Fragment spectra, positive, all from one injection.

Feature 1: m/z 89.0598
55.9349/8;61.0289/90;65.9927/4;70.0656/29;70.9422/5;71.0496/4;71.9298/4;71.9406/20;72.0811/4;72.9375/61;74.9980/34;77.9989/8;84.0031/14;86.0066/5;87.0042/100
Neutral losses: C2H4 to 61.0289. By mass alone: 61.0289 C2H5O2+. Eluted at 0.6 min.

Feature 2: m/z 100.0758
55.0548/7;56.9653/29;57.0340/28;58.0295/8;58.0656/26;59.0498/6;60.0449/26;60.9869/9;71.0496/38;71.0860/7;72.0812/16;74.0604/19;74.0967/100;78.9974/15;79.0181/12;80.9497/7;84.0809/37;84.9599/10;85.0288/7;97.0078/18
Ion formula C5H10NO+; adduct and structure open. Eluted at 0.6 min.

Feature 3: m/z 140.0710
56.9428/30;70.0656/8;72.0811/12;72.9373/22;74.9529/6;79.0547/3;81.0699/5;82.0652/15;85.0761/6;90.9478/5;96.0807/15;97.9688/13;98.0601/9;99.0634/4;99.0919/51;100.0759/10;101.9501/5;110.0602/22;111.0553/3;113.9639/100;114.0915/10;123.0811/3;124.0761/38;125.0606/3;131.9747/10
Ion formula C7H10NO2+; adduct and structure open. This ion alone may not settle the call. Some main peaks are unassigned, so the spectrum may be mixed. Eluted at 0.6 min.

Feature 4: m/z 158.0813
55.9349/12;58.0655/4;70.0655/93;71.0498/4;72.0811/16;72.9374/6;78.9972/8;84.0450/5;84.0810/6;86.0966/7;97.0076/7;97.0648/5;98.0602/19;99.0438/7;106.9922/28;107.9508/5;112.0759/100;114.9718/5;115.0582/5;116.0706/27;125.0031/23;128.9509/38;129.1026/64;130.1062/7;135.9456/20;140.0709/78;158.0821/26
[M+H]+ of C7H11NO3; best candidate, uncertain: N-acetylproline, CC(=O)N1CCCC1C(=O)O. Estimated probability 0.68. Eluted at 0.6 min.
Ranked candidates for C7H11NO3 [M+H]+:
N-acetylproline, CC(=O)N1CCCC1C(=O)O 68%
none of these 32%
Fragment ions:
158.0821 = precursor
140.0709 = C7H10NO2+
116.0706 = C5H10NO2+
112.0759 = C6H10NO+
99.0438 = C5H7O2+
98.0602 = C5H8NO+
97.0648 = C6H9O+
86.0966 = C5H12N+
84.0810 = C5H10N+
84.0450 = C4H6NO+
72.0811 = C4H10N+
70.0655 = C4H8N+
58.0655 = C3H8N+

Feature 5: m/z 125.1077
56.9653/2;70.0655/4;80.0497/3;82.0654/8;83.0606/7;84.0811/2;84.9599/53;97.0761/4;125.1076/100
Best ion formula, uncertain: C7H13N2+. Eluted at 0.6 min.

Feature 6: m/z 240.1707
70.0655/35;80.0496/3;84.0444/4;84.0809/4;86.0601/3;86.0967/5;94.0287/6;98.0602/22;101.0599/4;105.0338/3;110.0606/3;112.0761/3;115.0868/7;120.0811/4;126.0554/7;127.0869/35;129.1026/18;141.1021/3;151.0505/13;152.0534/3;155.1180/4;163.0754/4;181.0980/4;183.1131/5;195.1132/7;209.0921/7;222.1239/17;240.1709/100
Best ion formula, uncertain: C12H22N3O2+. Estimated probability 0.69. Eluted at 0.6 min.
Fragment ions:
240.1709 = precursor
195.1132 = C10H15N2O2+
183.1131 = C9H15N2O2+
181.0980 = C9H13N2O2+
155.1180 = C8H15N2O+
141.1021 = C7H13N2O+
129.1026 = C6H13N2O+
127.0869 = C6H11N2O+
126.0554 = C6H8NO2+
120.0811 = C8H10N+
115.0868 = C5H11N2O+
112.0761 = C6H10NO+
110.0606 = C6H8NO+
105.0338 = C7H5O+
101.0599 = C5H9O2+
98.0602 = C5H8NO+
94.0287 = C5H4NO+
86.0967 = C5H12N+
86.0601 = C4H8NO+
84.0809 = C5H10N+
84.0444 = C4H6NO+
80.0496 = C5H6N+
70.0655 = C4H8N+

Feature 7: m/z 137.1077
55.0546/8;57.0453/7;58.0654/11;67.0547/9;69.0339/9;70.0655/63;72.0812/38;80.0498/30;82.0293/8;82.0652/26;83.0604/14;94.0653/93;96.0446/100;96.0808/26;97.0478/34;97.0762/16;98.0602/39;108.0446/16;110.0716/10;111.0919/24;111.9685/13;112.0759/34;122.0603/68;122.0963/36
Best ion formula, uncertain: C8H13N2+. Eluted at 0.6 min.

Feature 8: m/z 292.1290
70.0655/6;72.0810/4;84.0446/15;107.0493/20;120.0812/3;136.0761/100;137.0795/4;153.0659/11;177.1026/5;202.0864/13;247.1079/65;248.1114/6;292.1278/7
Best ion formula, uncertain: C14H18N3O4+. Likely class: Carboxylic acids and derivatives. Estimated probability 0.76. Eluted at 0.6 min.
Fragment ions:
292.1278 = precursor
247.1079 = C13H15N2O3+
202.0864 = C12H12NO2+
177.1026 = C10H13N2O+
153.0659 = C7H9N2O2+
136.0761 = C8H10NO+
107.0493 = C7H7O+
84.0446 = C4H6NO+
70.0655 = C4H8N+

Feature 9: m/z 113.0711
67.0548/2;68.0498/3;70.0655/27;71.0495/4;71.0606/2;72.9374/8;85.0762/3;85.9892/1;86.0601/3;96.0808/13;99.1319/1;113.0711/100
C5H9N2O+; most likely C5H8N2O as [M+H]+. No structure assigned. Estimated probability 0.75. Eluted at 0.6 min.
Fragment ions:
113.0711 = precursor
86.0601 = C4H8NO+
85.0762 = C4H9N2+
71.0606 = C3H7N2+
71.0495 = C4H7O+
70.0655 = C4H8N+
68.0498 = C4H6N+

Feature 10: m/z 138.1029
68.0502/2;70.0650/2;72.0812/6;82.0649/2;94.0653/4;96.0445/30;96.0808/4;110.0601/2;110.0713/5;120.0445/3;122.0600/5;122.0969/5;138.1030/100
C7H12N3+; most likely C7H11N3 as [M+H]+. No structure assigned. Eluted at 0.7 min.

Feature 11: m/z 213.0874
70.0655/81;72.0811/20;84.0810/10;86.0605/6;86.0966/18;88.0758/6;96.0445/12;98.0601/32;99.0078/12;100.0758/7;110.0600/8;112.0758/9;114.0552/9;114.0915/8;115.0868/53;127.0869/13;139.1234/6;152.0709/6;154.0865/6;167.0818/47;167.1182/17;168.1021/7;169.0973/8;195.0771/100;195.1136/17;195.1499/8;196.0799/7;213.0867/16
Tentatively 4-oxo-4-[(2-oxopiperidin-3-yl)amino]but-2-enoic acid, O=C(O)C=CC(=O)NC1CCCNC1=O or a related isomer (C9H12N2O4, [M+H]+). Likely class: Carboxylic acids and derivatives. Estimated probability 0.51. Eluted at 0.7 min.
Ranked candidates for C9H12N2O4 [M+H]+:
4-oxo-4-[(2-oxopiperidin-3-yl)amino]but-2-enoic acid, O=C(O)C=CC(=O)NC1CCCNC1=O 20%
none of these 80%
Fragment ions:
213.0867 = precursor
195.0771 = C9H11N2O3+
169.0973 = C8H13N2O2+
167.0818 = C8H11N2O2+
154.0865 = C8H12NO2+
152.0709 = C8H10NO2+
127.0869 = C6H11N2O+
115.0868 = C5H11N2O+
114.0915 = C6H12NO+
114.0552 = C5H8NO2+
112.0758 = C6H10NO+
110.0600 = C6H8NO+
100.0758 = C5H10NO+
99.0078 = C4H3O3+
98.0601 = C5H8NO+
96.0445 = C5H6NO+
88.0758 = C4H10NO+
86.0605 = C4H8NO+
84.0810 = C5H10N+
72.0811 = C4H10N+
70.0655 = C4H8N+

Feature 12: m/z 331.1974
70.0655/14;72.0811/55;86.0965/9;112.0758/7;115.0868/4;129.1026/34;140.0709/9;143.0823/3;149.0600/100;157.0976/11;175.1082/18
Best ion formula, uncertain: C14H27N4O5+. Estimated probability 0.55. Eluted at 0.7 min.
Fragment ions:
175.1082 = C7H15N2O3+
157.0976 = C7H13N2O2+
149.0600 = C9H9O2+
140.0709 = C7H10NO2+
129.1026 = C6H13N2O+
115.0868 = C5H11N2O+
112.0758 = C6H10NO+
86.0965 = C5H12N+
72.0811 = C4H10N+
70.0655 = C4H8N+

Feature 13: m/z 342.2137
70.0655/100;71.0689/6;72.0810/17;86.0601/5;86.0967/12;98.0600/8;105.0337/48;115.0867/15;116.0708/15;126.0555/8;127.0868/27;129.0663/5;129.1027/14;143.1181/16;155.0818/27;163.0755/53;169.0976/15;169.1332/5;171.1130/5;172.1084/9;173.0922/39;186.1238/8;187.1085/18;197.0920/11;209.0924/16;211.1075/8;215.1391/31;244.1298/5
C15H28N5O4+; most likely C15H27N5O4 as [M+H]+. No structure assigned. Estimated probability 0.85. Eluted at 0.7 min.
Fragment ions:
244.1298 = C10H18N3O4+
215.1391 = C10H19N2O3+
211.1075 = C10H15N2O3+
209.0924 = C10H13N2O3+
197.0920 = C9H13N2O3+
187.1085 = C8H15N2O3+
186.1238 = C8H16N3O2+
173.0922 = C7H13N2O3+
172.1084 = C7H14N3O2+
171.1130 = C8H15N2O2+
169.1332 = C9H17N2O+
169.0976 = C8H13N2O2+
163.0755 = C10H11O2+
155.0818 = C7H11N2O2+
143.1181 = C7H15N2O+
129.1027 = C6H13N2O+
129.0663 = C5H9N2O2+
127.0868 = C6H11N2O+
126.0555 = C6H8NO2+
116.0708 = C5H10NO2+
115.0867 = C5H11N2O+
105.0337 = C7H5O+
98.0600 = C5H8NO+
86.0967 = C5H12N+
86.0601 = C4H8NO+
72.0810 = C4H10N+
70.0655 = C4H8N+

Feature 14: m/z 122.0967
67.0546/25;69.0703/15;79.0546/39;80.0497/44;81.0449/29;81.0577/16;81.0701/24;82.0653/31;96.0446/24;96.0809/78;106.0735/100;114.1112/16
C8H12N+; most likely C8H11N as [M+H]+. No structure assigned. Estimated probability 0.92. Eluted at 0.7 min.
Ranked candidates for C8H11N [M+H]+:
Phenethylamine, NCCc1ccccc1 10%
none of these 90%
Fragment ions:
96.0809 = C6H10N+
82.0653 = C5H8N+
81.0701 = C6H9+
80.0497 = C5H6N+
79.0546 = C6H7+
69.0703 = C5H9+
67.0546 = C5H7+

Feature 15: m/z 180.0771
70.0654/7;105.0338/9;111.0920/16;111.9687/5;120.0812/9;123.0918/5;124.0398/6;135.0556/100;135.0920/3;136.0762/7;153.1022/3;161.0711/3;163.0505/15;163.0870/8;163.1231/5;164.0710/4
C8H10N3O2+; most likely C8H9N3O2 as [M+H]+. No structure assigned. Estimated probability 0.85. Eluted at 0.7 min.
Fragment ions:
163.0505 = C8H7N2O2+
135.0556 = C7H7N2O+
124.0398 = C6H6NO2+
105.0338 = C7H5O+
70.0654 = C4H8N+

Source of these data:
Source: Homo sapiens
Acquired on: Q Exactive
Study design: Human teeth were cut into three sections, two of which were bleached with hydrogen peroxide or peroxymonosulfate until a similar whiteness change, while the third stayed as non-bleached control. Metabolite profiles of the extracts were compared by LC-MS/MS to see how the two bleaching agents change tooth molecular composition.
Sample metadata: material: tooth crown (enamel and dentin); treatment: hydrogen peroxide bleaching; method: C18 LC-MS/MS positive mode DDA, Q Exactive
Title: phase 3 300 human teeth samples
